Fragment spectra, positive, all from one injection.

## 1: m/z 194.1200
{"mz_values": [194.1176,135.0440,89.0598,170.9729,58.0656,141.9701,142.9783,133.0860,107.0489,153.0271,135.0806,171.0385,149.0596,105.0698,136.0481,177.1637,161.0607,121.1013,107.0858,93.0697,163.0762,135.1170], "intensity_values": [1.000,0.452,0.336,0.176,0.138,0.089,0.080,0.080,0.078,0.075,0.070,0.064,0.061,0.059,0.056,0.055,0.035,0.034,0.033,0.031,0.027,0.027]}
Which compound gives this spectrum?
C11H16NO2+; most likely C11H15NO2 as [M+H]+. No structure assigned. Estimated probability 0.84. Elutes at 3 s.

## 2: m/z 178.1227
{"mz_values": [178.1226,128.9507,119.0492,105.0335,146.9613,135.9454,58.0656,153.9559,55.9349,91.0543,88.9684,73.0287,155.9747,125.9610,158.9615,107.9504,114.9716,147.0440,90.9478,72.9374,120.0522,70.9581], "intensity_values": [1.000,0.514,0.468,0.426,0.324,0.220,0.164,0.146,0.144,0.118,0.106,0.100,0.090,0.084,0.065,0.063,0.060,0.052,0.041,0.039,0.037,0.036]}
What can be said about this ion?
Mass differences fit C3H9N to 119.0492. C11H16NO+; most likely C11H16NO as [M]+. No structure assigned. Elutes at 4 s.

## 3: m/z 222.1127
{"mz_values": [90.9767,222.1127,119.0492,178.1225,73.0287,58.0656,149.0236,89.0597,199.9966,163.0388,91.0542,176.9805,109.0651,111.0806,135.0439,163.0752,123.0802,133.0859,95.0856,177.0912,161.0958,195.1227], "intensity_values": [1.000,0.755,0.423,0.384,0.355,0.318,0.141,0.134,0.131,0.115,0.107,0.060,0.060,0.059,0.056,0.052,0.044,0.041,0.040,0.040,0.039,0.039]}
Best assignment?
Mass differences fit CO2 to 178.1225, C3H9N to 163.0388. Ion formula probably C12H16NO3+. Estimated probability 0.61. Elutes at 5 s.

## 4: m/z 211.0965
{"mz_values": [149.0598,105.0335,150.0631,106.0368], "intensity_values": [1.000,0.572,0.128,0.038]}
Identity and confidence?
Tentatively 2-(2-Hydroxyethoxy)ethyl benzoate, O=C(OCCOCCO)c1ccccc1 or a related isomer (C11H14O4, [M+H]+). Estimated probability 0.52. Elutes at 13 s.
Possible structures for C11H14O4 [M+H]+ (probability): 44% 2-(2-Hydroxyethoxy)ethyl benzoate, O=C(OCCOCCO)c1ccccc1 | 56% other

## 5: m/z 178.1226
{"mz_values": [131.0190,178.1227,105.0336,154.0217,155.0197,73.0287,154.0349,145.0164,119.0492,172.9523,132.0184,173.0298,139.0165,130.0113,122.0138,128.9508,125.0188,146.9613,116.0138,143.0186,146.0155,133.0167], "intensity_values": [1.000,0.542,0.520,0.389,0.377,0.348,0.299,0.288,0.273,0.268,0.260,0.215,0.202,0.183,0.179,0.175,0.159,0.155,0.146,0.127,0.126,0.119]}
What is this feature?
Mass differences fit C3H9N to 119.0492. Ion formula probably C11H16NO+. Some main peaks are unassigned, so the spectrum may be mixed. Elutes at 14 s.

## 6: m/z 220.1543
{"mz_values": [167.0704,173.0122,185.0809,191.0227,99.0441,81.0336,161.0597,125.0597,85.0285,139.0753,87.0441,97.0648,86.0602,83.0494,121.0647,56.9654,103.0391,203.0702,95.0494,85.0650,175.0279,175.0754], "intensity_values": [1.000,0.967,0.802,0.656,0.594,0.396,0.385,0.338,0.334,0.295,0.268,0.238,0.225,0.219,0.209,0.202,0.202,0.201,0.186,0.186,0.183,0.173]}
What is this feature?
By mass alone: 103.0391 C4H7O3+, 87.0441 C4H7O2+, 86.0602 C4H8NO+. Elutes at 28 s.

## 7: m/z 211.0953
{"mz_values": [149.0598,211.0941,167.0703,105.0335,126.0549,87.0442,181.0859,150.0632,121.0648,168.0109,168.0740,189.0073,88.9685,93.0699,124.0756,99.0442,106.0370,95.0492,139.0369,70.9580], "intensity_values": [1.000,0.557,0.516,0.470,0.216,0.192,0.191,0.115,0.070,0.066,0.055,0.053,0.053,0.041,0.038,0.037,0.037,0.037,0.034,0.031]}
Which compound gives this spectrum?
Mass differences fit CH2O to 181.0859. By mass alone: 87.0442 C4H7O2+. Formula candidates: C11H15O4+ (score 0.63, explains 61%). Top candidate: [M+H]+ of C11H14O4. Elutes at 31 s.

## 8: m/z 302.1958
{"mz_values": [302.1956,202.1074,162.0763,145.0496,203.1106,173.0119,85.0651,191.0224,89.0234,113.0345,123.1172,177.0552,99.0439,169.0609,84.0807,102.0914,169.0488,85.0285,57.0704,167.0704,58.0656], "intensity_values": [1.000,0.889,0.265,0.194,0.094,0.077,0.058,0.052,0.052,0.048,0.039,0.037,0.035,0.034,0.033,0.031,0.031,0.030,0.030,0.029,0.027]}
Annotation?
[M+H]+ of C15H27NO5; best candidate, uncertain: CC1(C)CC(OC(=O)CCC(=O)O)CC(C)(C)N1CCO. This scan alone may not settle the call. Estimated probability 0.59. Elutes at 32 s.
Possible structures for C15H27NO5 [M+H]+ (probability): 59% CC1(C)CC(OC(=O)CCC(=O)O)CC(C)(C)N1CCO | 41% other

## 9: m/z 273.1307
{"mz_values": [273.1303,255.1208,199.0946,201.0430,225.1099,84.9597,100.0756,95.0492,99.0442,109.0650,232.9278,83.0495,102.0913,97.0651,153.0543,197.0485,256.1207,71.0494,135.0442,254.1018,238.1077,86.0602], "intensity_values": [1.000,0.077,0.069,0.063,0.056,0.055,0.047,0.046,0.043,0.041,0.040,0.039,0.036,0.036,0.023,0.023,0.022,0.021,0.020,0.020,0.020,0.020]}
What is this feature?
Mass differences fit H2O to 255.1208. C11H22NaO6+; most likely C11H22O6 as [M+Na]+. No structure assigned. This scan alone may not settle the call. Estimated probability 0.80. Elutes at 33 s.

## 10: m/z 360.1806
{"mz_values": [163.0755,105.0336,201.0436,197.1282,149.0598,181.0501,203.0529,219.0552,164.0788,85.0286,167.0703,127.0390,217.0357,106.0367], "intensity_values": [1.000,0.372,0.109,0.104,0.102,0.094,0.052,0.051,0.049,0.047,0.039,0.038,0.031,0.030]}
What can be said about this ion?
[M+NH4]+ of C20H22O5; best candidate, uncertain: Di(propylene glycol) dibenzoate, CC(COCC(C)OC(=O)c1ccccc1)OC(=O)c1ccccc1. Estimated probability 0.59. Elutes at 36 s.
Possible structures for C20H22O5 [M+NH4]+ (probability): 59% Di(propylene glycol) dibenzoate, CC(COCC(C)OC(=O)c1ccccc1)OC(=O)c1ccccc1 | 14% 2-(2-benzoyloxypropoxy)propyl benzoate, CC(COC(=O)c1ccccc1)OCC(C)OC(=O)c1ccccc1 | 6% 2-(1-benzoyloxypropan-2-yloxy)propyl benzoate, CC(COC(=O)c1ccccc1)OC(C)COC(=O)c1ccccc1 | 4% 3-(3-benzoyloxypropoxy)propyl benzoate, O=C(OCCCOCCCOC(=O)c1ccccc1)c1ccccc1 | 17% other

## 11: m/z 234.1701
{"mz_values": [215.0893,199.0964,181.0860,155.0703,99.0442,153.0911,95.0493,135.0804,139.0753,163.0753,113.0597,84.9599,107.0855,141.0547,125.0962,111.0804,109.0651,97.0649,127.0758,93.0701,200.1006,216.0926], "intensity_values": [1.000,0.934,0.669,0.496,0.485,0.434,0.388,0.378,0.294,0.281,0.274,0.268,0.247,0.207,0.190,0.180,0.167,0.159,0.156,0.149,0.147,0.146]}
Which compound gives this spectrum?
C11H24NO4+; most likely C11H20O4 as [M+NH4]+. No structure assigned. Estimated probability 0.75. Elutes at 37 s.

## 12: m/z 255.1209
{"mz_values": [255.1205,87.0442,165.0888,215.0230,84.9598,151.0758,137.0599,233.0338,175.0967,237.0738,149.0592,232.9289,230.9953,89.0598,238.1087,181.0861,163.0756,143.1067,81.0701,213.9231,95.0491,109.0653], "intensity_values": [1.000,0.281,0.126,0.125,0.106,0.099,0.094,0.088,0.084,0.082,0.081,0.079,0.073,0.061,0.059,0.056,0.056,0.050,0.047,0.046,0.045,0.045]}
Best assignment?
C11H20NaO5+; most likely C11H20O5 as [M+Na]+. No structure assigned. This scan alone may not settle the call. Estimated probability 0.77. Elutes at 40 s.

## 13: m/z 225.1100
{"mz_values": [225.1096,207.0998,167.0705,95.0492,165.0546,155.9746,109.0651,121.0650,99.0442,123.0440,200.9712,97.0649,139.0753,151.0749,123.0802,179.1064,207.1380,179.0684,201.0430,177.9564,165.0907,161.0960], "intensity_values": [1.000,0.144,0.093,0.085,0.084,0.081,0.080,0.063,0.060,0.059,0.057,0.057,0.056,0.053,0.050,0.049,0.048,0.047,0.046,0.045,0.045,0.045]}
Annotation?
Mass differences fit H2O to 207.0998, C2H6O to 179.0684. C10H18NaO4+; most likely C10H18O4 as [M+Na]+. No structure assigned. This scan alone may not settle the call. Estimated probability 0.76. Elutes at 42 s.

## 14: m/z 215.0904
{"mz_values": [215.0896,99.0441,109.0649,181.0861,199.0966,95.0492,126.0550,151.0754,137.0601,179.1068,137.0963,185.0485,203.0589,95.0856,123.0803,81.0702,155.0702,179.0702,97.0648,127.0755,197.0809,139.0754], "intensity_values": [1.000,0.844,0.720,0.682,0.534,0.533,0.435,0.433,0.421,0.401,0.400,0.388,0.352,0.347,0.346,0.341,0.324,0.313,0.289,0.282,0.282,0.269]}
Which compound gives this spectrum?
Mass differences fit H2O to 197.0809, 2 H2O to 179.0702, C2H4O2 to 155.0702, CH2O2 + H2O to 151.0754. By mass alone: 95.0856 C7H11+, 81.0702 C6H9+. Formula candidates: C10H15O5+ (score 0.85, explains 81%). Top candidate: [M+H]+ of C10H14O5. Elutes at 43 s.

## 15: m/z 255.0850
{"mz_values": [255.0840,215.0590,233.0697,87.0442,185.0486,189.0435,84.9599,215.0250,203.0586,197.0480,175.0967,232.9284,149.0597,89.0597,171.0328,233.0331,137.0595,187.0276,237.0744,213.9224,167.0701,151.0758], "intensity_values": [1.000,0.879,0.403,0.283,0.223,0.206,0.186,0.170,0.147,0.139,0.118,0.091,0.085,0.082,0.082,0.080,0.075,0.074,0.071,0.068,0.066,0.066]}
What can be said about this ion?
Composition C10H16NaO6+; not identified further. This scan alone may not settle the call. Elutes at 43 s.

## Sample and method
Source: Homo sapiens
MS platform: Q Exactive
Run details: extract: ethanol-water (9:1); method: C18 reverse phase, positive ESI, Q Exactive; material: arm skin swab; time: day 1
MassIVE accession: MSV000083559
